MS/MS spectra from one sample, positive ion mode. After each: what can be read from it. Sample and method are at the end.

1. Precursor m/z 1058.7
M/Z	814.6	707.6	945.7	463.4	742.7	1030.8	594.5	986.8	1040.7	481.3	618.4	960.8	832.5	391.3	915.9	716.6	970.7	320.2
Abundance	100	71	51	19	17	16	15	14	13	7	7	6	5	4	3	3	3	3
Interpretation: Ion formula probably C53H93N7NaO13+. Another ion of the same compound would help confirm this. RT = 6160 s Collision energy 35.

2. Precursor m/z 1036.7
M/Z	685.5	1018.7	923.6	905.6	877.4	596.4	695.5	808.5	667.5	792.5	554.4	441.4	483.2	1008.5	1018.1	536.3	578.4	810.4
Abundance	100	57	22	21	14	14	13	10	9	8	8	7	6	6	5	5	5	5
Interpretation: Ion formula probably C53H94N7O13+. This scan alone may not settle the call. RT = 6173 s Collision energy 35.

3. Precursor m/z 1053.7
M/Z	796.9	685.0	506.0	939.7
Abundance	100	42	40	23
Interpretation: Ion formula probably C53H97N8O13+. Another ion of the same compound would help confirm this. RT = 6174 s Collision energy 35.

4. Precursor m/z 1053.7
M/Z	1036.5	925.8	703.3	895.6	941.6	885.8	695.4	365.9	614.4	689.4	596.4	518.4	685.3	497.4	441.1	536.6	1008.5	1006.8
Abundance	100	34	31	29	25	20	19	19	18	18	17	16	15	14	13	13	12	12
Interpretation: Ion formula probably C53H97N8O13+. Another ion of the same compound would help confirm this. RT = 6174 s Collision energy 35.

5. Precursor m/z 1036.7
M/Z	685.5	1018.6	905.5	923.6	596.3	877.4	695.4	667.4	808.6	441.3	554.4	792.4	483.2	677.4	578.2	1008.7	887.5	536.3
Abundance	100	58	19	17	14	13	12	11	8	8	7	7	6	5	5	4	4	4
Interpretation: Ion formula probably C53H94N7O13+. RT = 6175 s Collision energy 35.

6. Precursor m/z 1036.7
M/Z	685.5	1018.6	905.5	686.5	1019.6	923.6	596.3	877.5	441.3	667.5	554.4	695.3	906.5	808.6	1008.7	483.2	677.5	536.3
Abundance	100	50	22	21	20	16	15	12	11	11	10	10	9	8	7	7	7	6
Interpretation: Ion formula probably C53H94N7O13+. RT = 6175 s Collision energy 35.

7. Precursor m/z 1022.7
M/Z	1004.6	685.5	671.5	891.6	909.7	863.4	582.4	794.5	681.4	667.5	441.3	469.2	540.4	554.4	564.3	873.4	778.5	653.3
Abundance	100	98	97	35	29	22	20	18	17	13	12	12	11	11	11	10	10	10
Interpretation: Ion formula probably C52H92N7O13+. This spectrum alone may not be enough to confirm it. RT = 6176 s Collision energy 35.
Possible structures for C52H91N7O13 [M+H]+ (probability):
0.11 Surfactin B, CC(C)CCCCCCCCC1CC(=O)NC(CCC(=O)O)C(=O)NC(CC(C)C)C(=O)NC(CC(C)C)C(=O)NC(C(C)C)C(=O)NC(CC(=O)O)C(=O)NC(CC(C)C)C(=O)NC(CC(C)C)C(=O)O1
0.07 CCC(C)C1NC(=O)C(CC(C)C)NC(=O)C(CC(=O)O)NC(=O)C(C(C)C)NC(=O)C(CC(C)C)NC(=O)C(CC(C)C)NC(=O)C(CCC(=O)O)NC(=O)CC(CCCCCCCCC(C)C)OC1=O
0.03 Surfactin, CCCCCCCCCCCC1CC(=O)NC(CCC(=O)O)C(=O)NC(CC(C)C)C(=O)NC(CC(C)C)C(=O)NC(C(C)C)C(=O)NC(CC(=O)O)C(=O)NC(CC(C)C)C(=O)NC(CC(C)C)C(=O)O1
0.79 something else

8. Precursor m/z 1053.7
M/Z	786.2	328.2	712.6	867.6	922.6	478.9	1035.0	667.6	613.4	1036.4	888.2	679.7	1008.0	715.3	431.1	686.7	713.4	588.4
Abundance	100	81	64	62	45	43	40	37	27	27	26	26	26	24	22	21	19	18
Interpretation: Ion formula probably C53H97N8O13+. Another ion of the same compound would help confirm this. RT = 6176 s Collision energy 35.

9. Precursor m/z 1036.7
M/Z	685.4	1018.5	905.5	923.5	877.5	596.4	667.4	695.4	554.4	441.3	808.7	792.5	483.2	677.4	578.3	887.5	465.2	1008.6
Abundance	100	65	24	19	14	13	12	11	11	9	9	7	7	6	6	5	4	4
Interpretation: Ion formula probably C53H94N7O13+. This scan alone may not settle the call. RT = 6177 s Collision energy 35.

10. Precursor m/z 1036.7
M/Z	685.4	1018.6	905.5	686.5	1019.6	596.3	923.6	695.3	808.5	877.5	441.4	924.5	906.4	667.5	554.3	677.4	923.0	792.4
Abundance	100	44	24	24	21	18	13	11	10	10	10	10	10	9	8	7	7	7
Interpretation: Ion formula probably C53H94N7O13+. This scan alone may not settle the call. RT = 6177 s Collision energy 35.

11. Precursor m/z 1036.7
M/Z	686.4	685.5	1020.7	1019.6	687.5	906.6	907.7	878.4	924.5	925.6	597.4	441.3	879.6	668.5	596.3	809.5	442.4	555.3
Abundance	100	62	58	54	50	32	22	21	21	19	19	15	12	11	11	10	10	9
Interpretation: Ion formula probably C53H94N7O13+. RT = 6177 s Collision energy 35.

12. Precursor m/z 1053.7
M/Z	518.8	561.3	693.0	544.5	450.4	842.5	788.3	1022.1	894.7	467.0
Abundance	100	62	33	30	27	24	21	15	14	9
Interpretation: Ion formula probably C53H97N8O13+. Another ion of the same compound would help confirm this. RT = 6178 s Collision energy 35.

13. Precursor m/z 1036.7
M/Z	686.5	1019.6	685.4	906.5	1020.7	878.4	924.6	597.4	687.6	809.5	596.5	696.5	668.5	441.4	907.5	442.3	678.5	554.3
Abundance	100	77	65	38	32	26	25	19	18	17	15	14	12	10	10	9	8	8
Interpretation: Ion formula probably C53H94N7O13+. This scan alone may not settle the call. RT = 6178 s Collision energy 35.

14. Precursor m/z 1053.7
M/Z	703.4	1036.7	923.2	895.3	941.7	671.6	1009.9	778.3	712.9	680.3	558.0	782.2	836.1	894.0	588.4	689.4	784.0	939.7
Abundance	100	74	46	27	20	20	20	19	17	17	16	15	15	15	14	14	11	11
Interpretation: Ion formula probably C53H97N8O13+. Another ion of the same compound would help confirm this. RT = 6179 s Collision energy 35.

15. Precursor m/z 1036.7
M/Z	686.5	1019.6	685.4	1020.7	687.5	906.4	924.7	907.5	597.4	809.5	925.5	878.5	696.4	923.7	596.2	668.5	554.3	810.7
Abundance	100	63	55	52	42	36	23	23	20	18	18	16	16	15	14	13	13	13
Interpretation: Ion formula probably C53H94N7O13+. This scan alone may not settle the call. RT = 6180 s Collision energy 35.

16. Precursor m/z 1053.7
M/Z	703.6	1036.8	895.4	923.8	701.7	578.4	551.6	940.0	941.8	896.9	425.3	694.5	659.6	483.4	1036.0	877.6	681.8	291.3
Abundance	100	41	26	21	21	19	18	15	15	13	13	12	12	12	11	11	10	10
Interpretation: [M+NH4]+ of C53H93N7O13; a weak lead is Surfactin C, CC(C)CCCCCCCCCC1CC(O)=NC(CCC(=O)O)C(O)=NC(CC(C)C)C(O)=NC(CC(C)C)C(O)=NC(C(C)C)C(O)=NC(CC(=O)O)C(O)=NC(CC(C)C)C(O)=NC(CC(C)C)C(=O)O1 or something close to it. RT = 6181 s Collision energy 35.

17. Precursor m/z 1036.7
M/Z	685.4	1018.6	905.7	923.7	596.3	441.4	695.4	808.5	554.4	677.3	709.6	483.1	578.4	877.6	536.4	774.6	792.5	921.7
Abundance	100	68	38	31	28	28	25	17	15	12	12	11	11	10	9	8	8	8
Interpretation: Ion formula probably C53H94N7O13+. This scan alone may not settle the call. RT = 6200 s Collision energy 35.

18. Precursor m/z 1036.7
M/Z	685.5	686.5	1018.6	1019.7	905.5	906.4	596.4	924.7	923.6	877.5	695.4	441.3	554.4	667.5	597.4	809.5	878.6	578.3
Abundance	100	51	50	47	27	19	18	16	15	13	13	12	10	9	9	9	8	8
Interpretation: Ion formula probably C53H94N7O13+. This scan alone may not settle the call. RT = 6200 s Collision energy 35.

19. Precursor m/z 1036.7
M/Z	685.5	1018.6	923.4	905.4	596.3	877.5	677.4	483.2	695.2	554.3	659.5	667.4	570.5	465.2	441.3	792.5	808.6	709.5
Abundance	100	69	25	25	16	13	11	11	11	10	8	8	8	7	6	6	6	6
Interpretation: Ion formula probably C53H94N7O13+. This scan alone may not settle the call. RT = 6202 s Collision energy 35.

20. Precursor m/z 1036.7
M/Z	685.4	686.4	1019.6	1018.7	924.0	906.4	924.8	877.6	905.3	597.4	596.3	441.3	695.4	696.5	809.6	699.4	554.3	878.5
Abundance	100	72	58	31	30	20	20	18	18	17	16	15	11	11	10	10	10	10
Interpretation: Ion formula probably C53H94N7O13+. This scan alone may not settle the call. RT = 6202 s Collision energy 35.

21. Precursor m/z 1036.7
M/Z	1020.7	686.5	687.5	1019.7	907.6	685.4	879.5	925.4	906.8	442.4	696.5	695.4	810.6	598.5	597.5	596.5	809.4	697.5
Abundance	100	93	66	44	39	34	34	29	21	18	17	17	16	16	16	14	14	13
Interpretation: Ion formula probably C53H94N7O13+. RT = 6208 s Collision energy 35.

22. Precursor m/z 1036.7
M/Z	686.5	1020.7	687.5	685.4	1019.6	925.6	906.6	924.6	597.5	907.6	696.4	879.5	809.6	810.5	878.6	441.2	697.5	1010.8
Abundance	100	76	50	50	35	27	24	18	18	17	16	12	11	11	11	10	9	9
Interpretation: Ion formula probably C53H94N7O13+. RT = 6210 s Collision energy 35.
Possible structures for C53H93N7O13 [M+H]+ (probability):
0.24 Surfactin C, CC(C)CCCCCCCCCC1CC(O)=NC(CCC(=O)O)C(O)=NC(CC(C)C)C(O)=NC(CC(C)C)C(O)=NC(C(C)C)C(O)=NC(CC(=O)O)C(O)=NC(CC(C)C)C(O)=NC(CC(C)C)C(=O)O1
0.76 something else

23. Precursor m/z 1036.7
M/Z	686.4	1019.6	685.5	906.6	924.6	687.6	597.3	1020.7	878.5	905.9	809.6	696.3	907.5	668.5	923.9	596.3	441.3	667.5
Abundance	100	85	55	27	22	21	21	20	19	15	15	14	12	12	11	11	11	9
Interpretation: C53H94N7O13+; most likely C53H93N7O13 as [M+H]+. No structure assigned. RT = 6211 s Collision energy 35.

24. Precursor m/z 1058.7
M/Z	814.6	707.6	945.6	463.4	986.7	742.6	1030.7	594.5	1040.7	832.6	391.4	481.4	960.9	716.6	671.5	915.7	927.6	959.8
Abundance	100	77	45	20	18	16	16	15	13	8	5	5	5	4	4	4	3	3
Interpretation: Ion formula probably C53H93N7NaO13+. RT = 6215 s Collision energy 35.
Possible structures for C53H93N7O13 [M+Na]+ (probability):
0.30 Surfactin C, CC(C)CCCCCCCCCC1CC(O)=NC(CCC(=O)O)C(O)=NC(CC(C)C)C(O)=NC(CC(C)C)C(O)=NC(C(C)C)C(O)=NC(CC(=O)O)C(O)=NC(CC(C)C)C(O)=NC(CC(C)C)C(=O)O1
0.70 something else

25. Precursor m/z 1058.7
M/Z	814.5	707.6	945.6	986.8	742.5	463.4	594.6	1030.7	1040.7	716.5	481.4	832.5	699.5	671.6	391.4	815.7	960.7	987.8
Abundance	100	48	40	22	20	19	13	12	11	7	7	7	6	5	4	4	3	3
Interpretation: Ion formula probably C53H93N7NaO13+. RT = 6217 s Collision energy 35.
Possible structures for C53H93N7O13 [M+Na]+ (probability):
0.30 Surfactin C, CC(C)CCCCCCCCCC1CC(O)=NC(CCC(=O)O)C(O)=NC(CC(C)C)C(O)=NC(CC(C)C)C(O)=NC(C(C)C)C(O)=NC(CC(=O)O)C(O)=NC(CC(C)C)C(O)=NC(CC(C)C)C(=O)O1
0.70 something else

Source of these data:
Listed for the study as a whole: food metagenome, blank sample
Acquired on: LTQ-FT (Thermo Fisher Scientific)
Run details: organism: food metagenome; food: Natto
Project: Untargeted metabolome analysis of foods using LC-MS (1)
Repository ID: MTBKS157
